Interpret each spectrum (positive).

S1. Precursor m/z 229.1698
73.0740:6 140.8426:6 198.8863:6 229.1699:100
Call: Ion formula probably C15H21N2+. This scan alone may not settle the call. It comes off at 342 s.

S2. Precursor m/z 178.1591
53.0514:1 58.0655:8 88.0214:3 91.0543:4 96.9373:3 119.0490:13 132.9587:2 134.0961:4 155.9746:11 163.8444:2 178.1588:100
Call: Ion formula probably C12H20N+. It comes off at 350 s.

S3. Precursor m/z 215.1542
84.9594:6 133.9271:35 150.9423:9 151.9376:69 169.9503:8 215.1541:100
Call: Likely inorganic or metal-containing ion. It comes off at 359 s.

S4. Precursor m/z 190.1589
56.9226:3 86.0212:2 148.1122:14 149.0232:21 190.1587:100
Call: Ion formula probably C13H20N+. It comes off at 368 s.

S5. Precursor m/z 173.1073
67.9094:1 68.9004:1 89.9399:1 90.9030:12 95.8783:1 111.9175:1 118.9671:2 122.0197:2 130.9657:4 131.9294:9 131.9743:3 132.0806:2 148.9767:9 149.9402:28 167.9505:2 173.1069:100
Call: Likely inorganic or metal-containing ion. It comes off at 369 s.

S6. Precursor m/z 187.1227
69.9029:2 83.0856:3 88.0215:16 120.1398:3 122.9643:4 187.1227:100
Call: Ion formula probably C12H15N2+. This scan alone may not settle the call. It comes off at 375 s.

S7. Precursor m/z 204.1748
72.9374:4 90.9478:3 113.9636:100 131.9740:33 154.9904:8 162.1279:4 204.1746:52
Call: Ion formula probably C14H22N+. This ion alone may not settle the call. Some main peaks are unassigned, so the spectrum may be mixed. It comes off at 375 s.

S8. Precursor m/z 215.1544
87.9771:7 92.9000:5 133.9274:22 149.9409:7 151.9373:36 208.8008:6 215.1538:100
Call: Likely inorganic or metal-containing ion. It comes off at 384 s.

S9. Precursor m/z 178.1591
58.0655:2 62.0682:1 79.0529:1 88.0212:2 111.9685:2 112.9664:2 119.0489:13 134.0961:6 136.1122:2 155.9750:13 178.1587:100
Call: Ion formula probably C12H20N+. It comes off at 392 s.

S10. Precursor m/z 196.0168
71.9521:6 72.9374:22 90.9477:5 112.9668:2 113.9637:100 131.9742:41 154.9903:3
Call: Likely inorganic or metal-containing ion. It comes off at 399 s.

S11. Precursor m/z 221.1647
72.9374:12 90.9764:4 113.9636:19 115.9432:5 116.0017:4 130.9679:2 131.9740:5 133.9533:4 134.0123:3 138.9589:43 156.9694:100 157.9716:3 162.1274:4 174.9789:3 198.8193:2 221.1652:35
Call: Likely inorganic or metal-containing ion. It comes off at 405 s.

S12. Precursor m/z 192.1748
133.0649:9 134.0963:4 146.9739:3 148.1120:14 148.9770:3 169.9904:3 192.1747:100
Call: The ion is C13H22N+. It comes off at 409 s.

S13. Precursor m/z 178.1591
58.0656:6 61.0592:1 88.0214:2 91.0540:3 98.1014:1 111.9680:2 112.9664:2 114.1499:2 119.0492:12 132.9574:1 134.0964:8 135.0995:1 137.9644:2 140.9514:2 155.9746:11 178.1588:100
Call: Ion formula probably C12H20N+. It comes off at 413 s.

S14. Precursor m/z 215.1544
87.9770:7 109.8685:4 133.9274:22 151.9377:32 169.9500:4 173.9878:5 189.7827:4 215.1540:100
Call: Likely inorganic or metal-containing ion. It comes off at 415 s.

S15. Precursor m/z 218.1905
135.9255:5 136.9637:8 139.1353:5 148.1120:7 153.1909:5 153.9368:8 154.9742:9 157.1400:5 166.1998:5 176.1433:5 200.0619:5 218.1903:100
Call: Ion formula probably C15H24N+. This scan alone may not settle the call. It comes off at 425 s.

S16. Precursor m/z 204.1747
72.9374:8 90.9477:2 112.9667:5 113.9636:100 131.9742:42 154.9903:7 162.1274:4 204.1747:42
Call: Ion formula probably C14H22N+. This ion alone may not settle the call. Some main peaks are unassigned, so the spectrum may be mixed. It comes off at 425 s.

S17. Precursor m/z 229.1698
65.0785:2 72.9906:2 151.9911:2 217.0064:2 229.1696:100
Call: Ion formula probably C15H21N2+. This scan alone may not settle the call. It comes off at 434 s.

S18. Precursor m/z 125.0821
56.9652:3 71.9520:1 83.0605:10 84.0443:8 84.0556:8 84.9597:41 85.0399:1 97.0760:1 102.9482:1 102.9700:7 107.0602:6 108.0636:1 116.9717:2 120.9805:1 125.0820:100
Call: C5H9N4+; most likely C5H8N4 as [M+H]+. No structure assigned. It comes off at 435 s.

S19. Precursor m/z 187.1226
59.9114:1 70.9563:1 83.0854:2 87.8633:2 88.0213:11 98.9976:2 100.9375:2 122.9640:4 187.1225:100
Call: Ion formula probably C12H15N2+. This scan alone may not settle the call. It comes off at 437 s.

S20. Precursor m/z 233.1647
121.9923:6 148.1121:8[C10H14N+ loss of C4H7NO] 162.1273:7[C11H16N+ loss of C3H5NO] 172.0438:6 174.1276:32[C12H16N+ loss of C2H5NO] 233.1649:100[C14H21N2O+ (precursor)]
Call: C14H21N2O+; most likely C14H20N2O as [M+H]+. No structure assigned. It comes off at 448 s.

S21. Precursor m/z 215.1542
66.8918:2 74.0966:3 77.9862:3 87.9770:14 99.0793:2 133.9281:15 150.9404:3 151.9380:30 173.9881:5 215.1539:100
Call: Likely inorganic or metal-containing ion. It comes off at 456 s.

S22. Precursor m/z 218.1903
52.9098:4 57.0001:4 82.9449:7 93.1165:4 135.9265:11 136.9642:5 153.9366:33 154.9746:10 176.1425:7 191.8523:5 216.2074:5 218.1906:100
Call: The ion is C15H24N+. This scan alone may not settle the call. It comes off at 458 s.

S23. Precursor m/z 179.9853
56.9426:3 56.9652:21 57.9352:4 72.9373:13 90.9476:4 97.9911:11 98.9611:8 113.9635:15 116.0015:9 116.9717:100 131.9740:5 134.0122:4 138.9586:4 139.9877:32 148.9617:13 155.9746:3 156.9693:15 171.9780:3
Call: Likely iron adduct ion: FeC5H6N3O+. It comes off at 459 s.

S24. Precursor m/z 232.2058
53.0317:5 69.9677:6 148.1117:15[C10H14N+ loss of C6H12] 162.1290:8 174.1278:28[C12H16N+ loss of C4H10] 232.2053:100[C16H26N+ (precursor)]
Call: C16H26N+; most likely C16H25N as [M+H]+. No structure assigned. It comes off at 460 s.
Ranked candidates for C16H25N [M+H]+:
- N,2-dimethyl-N-(3-methylbut-1-en-2-yl)-5-propan-2-ylaniline, C=C(C(C)C)N(C)c1cc(C(C)C)ccc1C: 9%
- N-[2,6-di(propan-2-yl)phenyl]-2-methylpropan-1-imine, CC(C)C=Nc1c(C(C)C)cccc1C(C)C: 8%
- something else: 83%

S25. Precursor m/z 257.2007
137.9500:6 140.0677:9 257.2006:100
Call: Ion formula probably C17H25N2+. This scan alone may not settle the call. It comes off at 463 s.

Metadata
MS platform: Q Exactive
This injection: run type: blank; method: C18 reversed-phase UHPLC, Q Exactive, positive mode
Data set: SEED - Rat Cecum
